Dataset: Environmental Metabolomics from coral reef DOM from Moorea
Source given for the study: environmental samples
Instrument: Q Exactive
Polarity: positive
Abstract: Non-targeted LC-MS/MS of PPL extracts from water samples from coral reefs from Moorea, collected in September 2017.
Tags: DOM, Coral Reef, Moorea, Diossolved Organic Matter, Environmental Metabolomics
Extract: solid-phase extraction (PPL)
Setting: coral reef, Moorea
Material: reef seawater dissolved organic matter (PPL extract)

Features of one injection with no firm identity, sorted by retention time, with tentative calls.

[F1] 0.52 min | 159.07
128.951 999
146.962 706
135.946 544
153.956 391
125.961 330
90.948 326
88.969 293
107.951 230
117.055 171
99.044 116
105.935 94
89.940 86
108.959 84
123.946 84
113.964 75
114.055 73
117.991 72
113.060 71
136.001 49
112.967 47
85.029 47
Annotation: Likely inorganic or metal-containing ion. A better scan would help confirm this.

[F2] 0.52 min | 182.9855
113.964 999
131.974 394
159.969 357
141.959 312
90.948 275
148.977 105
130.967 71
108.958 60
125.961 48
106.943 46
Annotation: Likely inorganic or metal-containing ion.

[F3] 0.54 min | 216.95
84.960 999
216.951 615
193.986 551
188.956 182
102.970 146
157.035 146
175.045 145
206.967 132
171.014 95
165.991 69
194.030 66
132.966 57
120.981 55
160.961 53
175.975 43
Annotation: Likely inorganic or metal-containing ion.

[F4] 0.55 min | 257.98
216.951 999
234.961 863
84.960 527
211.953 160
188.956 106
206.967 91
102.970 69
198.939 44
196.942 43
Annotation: Likely inorganic or metal-containing ion.

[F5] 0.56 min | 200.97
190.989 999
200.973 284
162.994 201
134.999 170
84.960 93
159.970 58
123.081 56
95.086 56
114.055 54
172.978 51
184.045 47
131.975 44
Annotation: Reads as iron adduct ion (FeC3H8NO4Na+). A better scan would help confirm this.

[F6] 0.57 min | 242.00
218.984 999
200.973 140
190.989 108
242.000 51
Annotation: Likely inorganic or metal-containing ion.

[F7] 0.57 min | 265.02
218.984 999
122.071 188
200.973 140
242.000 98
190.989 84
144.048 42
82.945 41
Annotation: Likely inorganic or metal-containing ion. A better scan would help confirm this.

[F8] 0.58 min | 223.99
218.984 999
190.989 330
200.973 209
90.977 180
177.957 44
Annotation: Likely metal adduct ion.

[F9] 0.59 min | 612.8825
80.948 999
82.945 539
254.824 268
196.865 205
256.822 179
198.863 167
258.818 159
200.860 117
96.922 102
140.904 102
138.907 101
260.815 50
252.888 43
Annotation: Likely inorganic or metal-containing ion.

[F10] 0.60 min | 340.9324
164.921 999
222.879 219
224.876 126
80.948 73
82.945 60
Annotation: Likely inorganic or metal-containing ion.

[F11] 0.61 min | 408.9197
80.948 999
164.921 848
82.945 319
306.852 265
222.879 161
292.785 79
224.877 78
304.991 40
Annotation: Likely inorganic or metal-containing ion.

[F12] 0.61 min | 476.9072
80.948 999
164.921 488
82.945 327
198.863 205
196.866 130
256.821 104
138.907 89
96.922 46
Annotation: Likely inorganic or metal-containing ion.

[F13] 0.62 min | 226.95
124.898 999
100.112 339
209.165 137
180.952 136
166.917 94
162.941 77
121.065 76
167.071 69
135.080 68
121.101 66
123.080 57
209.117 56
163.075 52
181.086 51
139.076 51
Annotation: Likely inorganic or metal-containing ion. A better scan would help confirm this.

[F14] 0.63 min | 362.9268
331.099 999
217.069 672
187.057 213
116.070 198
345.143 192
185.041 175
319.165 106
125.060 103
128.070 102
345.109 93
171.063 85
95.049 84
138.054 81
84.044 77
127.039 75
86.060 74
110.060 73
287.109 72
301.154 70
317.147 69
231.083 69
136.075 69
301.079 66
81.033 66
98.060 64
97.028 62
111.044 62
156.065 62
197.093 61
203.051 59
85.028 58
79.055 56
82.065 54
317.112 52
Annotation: Likely inorganic or metal-containing ion. A better scan would help confirm this.

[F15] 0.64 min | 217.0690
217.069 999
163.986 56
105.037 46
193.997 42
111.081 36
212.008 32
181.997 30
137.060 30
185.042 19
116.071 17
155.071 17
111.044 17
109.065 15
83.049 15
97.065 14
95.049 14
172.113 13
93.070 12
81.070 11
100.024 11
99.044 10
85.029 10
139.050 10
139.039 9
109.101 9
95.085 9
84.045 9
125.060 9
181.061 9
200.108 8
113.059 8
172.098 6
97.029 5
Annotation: Low-mass fragments fit 139.050 C6H7N2O2+, 139.039 C7H7O3+, 125.060 C7H9O2+, 113.059 C6H9O2+, 111.081 C7H11O+, 111.044 C6H7O2+, 109.065 C7H9O+, 99.044 C5H7O2+, 97.065 C6H9O+, 97.029 C5H5O2+, 95.049 C6H7O+, 93.070 C7H9+, 85.029 C4H5O2+, 84.045 C4H6NO+, 83.049 C5H7O+, 81.070 C6H9+.

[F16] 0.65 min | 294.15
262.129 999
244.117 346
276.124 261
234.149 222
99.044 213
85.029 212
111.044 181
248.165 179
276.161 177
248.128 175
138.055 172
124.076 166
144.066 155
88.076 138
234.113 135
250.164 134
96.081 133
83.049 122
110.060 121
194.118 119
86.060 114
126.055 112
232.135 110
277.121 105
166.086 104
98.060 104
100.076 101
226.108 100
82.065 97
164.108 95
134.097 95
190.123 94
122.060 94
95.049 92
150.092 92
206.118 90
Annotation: Low-mass fragments fit 150.092 C9H12NO+, 144.066 C6H10NO3+, 138.055 C7H8NO2+, 134.097 C9H12N+, 124.076 C7H10NO+, 122.060 C7H8NO+, 111.044 C6H7O2+, 110.060 C6H8NO+, 100.076 C5H10NO+, 99.044 C5H7O2+, 98.060 C5H8NO+, 96.081 C6H10N+, 95.049 C6H7O+, 88.076 C4H10NO+, 86.060 C4H8NO+, 85.029 C4H5O2+, 83.049 C5H7O+, 82.065 C5H8N+.
